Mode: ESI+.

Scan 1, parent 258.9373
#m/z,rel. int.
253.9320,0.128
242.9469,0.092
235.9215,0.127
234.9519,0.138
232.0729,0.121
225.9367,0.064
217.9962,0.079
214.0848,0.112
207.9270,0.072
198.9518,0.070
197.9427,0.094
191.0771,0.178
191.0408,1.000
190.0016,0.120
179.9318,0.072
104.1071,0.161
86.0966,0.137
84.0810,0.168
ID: No confident match or formula. Elutes at 0.2 min.

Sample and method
MS platform: Q Exactive
Study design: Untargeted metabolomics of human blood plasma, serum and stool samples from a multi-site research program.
Sample metadata: run type: standard
Data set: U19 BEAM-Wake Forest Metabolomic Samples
